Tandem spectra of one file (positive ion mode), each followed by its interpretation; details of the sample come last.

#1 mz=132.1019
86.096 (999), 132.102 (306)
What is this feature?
[M+H]+ of C6H13NO2; probably Leucine, CC(C)CC(N)C(=O)O or a near isomer. Class: Carboxylic acids and derivatives.
Possible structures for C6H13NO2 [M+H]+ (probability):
Leucine, CC(C)CC(N)C(=O)O 41%
not listed 59%
Assigned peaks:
132.102 C6H14NO2+ (precursor)
86.096 C5H12N+

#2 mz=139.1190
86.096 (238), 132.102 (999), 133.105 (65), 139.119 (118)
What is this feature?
Fragments with one fitting formula: 86.096 C5H12N+. Possible markers: 86.096 (leucine or isoleucine immonium). No formula scored well. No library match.

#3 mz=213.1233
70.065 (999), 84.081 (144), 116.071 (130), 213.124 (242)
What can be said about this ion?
[M+H]+ of C10H16N2O3; probably Pro-Pro, O=C(O)C1CCCN1C(=O)C1CCCN1 or a near isomer. Class: Carboxylic acids and derivatives.
Possible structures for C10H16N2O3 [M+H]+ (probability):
Pro-Pro, O=C(O)C1CCCN1C(=O)C1CCCN1 77%
not listed 23%
Assigned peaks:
213.124 C10H17N2O3+ (precursor)
116.071 C5H10NO2+
84.081 C5H10N+
70.065 C4H8N+

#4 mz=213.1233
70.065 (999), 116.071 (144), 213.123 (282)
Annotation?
[M+H]+ of C10H16N2O3; probably Pro-Pro, O=C(O)C1CCCN1C(=O)C1CCCN1 or a near isomer. Class: Carboxylic acids and derivatives.
Possible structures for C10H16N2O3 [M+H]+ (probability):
Pro-Pro, O=C(O)C1CCCN1C(=O)C1CCCN1 74%
not listed 26%
Assigned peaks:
213.123 C10H17N2O3+ (precursor)
116.071 C5H10NO2+
70.065 C4H8N+

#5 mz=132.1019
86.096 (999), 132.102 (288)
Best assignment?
[M+H]+ of C6H13NO2; probably Leucine, CC(C)CC(N)C(=O)O or a near isomer. Class: Carboxylic acids and derivatives.
Possible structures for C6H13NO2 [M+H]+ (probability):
Leucine, CC(C)CC(N)C(=O)O 41%
not listed 59%
Assigned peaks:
132.102 C6H14NO2+ (precursor)
86.096 C5H12N+

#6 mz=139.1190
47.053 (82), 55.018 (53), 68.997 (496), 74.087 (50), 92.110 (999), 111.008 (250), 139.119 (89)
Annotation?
No formula scored well. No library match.

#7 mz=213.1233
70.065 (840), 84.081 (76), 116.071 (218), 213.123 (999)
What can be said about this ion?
[M+H]+ of C10H16N2O3; probably Pro-Pro, O=C(O)C1CCCN1C(=O)C1CCCN1 or a near isomer. Class: Carboxylic acids and derivatives.
Possible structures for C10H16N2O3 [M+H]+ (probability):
Pro-Pro, O=C(O)C1CCCN1C(=O)C1CCCN1 74%
not listed 26%
Assigned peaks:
213.123 C10H17N2O3+ (precursor)
116.071 C5H10NO2+
84.081 C5H10N+
70.065 C4H8N+

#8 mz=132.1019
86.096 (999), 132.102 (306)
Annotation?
[M+H]+ of C6H13NO2; probably Leucine, CC(C)CC(N)C(=O)O or a near isomer. Class: Carboxylic acids and derivatives.
Possible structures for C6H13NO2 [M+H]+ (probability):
Leucine, CC(C)CC(N)C(=O)O 41%
not listed 59%
Assigned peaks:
132.102 C6H14NO2+ (precursor)
86.096 C5H12N+

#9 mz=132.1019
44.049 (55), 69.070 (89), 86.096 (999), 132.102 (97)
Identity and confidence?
[M+H]+ of C6H13NO2; probably Leucine, CC(C)CC(N)C(=O)O or a near isomer. Class: Carboxylic acids and derivatives.
Possible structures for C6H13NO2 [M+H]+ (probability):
Leucine, CC(C)CC(N)C(=O)O 41%
not listed 59%
Assigned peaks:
132.102 C6H14NO2+ (precursor)
86.096 C5H12N+
69.070 C5H9+
44.049 C2H6N+

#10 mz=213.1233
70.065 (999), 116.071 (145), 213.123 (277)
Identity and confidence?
[M+H]+ of C10H16N2O3; probably Pro-Pro, O=C(O)C1CCCN1C(=O)C1CCCN1 or a near isomer. Class: Carboxylic acids and derivatives.
Possible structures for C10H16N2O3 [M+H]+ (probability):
Pro-Pro, O=C(O)C1CCCN1C(=O)C1CCCN1 74%
not listed 26%
Assigned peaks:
213.123 C10H17N2O3+ (precursor)
116.071 C5H10NO2+
70.065 C4H8N+

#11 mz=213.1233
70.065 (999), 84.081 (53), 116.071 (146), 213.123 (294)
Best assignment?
[M+H]+ of C10H16N2O3; probably Pro-Pro, O=C(O)C1CCCN1C(=O)C1CCCN1 or a near isomer. Class: Carboxylic acids and derivatives.
Possible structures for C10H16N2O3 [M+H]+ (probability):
Pro-Pro, O=C(O)C1CCCN1C(=O)C1CCCN1 74%
not listed 26%
Assigned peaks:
213.123 C10H17N2O3+ (precursor)
116.071 C5H10NO2+
84.081 C5H10N+
70.065 C4H8N+

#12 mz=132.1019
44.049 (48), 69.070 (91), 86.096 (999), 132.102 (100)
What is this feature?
[M+H]+ of C6H13NO2; probably Leucine, CC(C)CC(N)C(=O)O or a near isomer. Class: Carboxylic acids and derivatives.
Possible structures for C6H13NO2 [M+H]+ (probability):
Leucine, CC(C)CC(N)C(=O)O 41%
not listed 59%
Assigned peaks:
132.102 C6H14NO2+ (precursor)
86.096 C5H12N+
69.070 C5H9+
44.049 C2H6N+

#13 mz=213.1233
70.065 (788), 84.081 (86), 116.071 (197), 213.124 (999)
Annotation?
[M+H]+ of C10H16N2O3; probably Pro-Pro, O=C(O)C1CCCN1C(=O)C1CCCN1 or a near isomer. Class: Carboxylic acids and derivatives.
Possible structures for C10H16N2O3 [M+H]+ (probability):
Pro-Pro, O=C(O)C1CCCN1C(=O)C1CCCN1 74%
not listed 26%
Assigned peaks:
213.124 C10H17N2O3+ (precursor)
116.071 C5H10NO2+
84.081 C5H10N+
70.065 C4H8N+

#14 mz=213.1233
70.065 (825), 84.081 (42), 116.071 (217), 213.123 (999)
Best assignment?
[M+H]+ of C10H16N2O3; probably Pro-Pro, O=C(O)C1CCCN1C(=O)C1CCCN1 or a near isomer. Class: Carboxylic acids and derivatives.
Possible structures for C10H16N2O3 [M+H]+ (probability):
Pro-Pro, O=C(O)C1CCCN1C(=O)C1CCCN1 74%
not listed 26%
Assigned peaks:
213.123 C10H17N2O3+ (precursor)
116.071 C5H10NO2+
84.081 C5H10N+
70.065 C4H8N+

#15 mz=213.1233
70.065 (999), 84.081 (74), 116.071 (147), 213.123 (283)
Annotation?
[M+H]+ of C10H16N2O3; probably Pro-Pro, O=C(O)C1CCCN1C(=O)C1CCCN1 or a near isomer. Class: Carboxylic acids and derivatives.
Possible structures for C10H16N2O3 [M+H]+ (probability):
Pro-Pro, O=C(O)C1CCCN1C(=O)C1CCCN1 74%
not listed 26%
Assigned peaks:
213.123 C10H17N2O3+ (precursor)
116.071 C5H10NO2+
84.081 C5H10N+
70.065 C4H8N+

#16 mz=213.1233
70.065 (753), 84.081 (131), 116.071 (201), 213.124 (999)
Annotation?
[M+H]+ of C10H16N2O3; probably Pro-Pro, O=C(O)C1CCCN1C(=O)C1CCCN1 or a near isomer. Class: Carboxylic acids and derivatives.
Possible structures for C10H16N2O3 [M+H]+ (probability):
Pro-Pro, O=C(O)C1CCCN1C(=O)C1CCCN1 77%
not listed 23%
Assigned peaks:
213.124 C10H17N2O3+ (precursor)
116.071 C5H10NO2+
84.081 C5H10N+
70.065 C4H8N+

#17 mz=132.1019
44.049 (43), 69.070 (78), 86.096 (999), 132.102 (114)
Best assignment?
[M+H]+ of C6H13NO2; probably Leucine, CC(C)CC(N)C(=O)O or a near isomer. Class: Carboxylic acids and derivatives.
Possible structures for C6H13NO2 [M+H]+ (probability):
Leucine, CC(C)CC(N)C(=O)O 41%
not listed 59%
Assigned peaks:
132.102 C6H14NO2+ (precursor)
86.096 C5H12N+
69.070 C5H9+
44.049 C2H6N+

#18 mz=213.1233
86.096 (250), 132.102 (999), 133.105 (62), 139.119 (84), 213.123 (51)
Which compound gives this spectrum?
Ion C10H17N2O3+, likely [M+H]+ of C10H16N2O3; structure open. Class: Carboxylic acids and derivatives.
Possible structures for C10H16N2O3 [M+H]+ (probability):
4-methyl-2-(prop-2-ynylcarbamoylamino)pentanoic acid, C#CCNC(=O)NC(CC(C)C)C(=O)O 17%
not listed 83%
Assigned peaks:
213.123 C10H17N2O3+ (precursor)
132.102 C6H14NO2+
86.096 C5H12N+

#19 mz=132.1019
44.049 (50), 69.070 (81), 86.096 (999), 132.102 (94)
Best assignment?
[M+H]+ of C6H13NO2; probably Leucine, CC(C)CC(N)C(=O)O or a near isomer. Class: Carboxylic acids and derivatives.
Possible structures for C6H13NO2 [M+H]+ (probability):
Leucine, CC(C)CC(N)C(=O)O 41%
not listed 59%
Assigned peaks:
132.102 C6H14NO2+ (precursor)
86.096 C5H12N+
69.070 C5H9+
44.049 C2H6N+
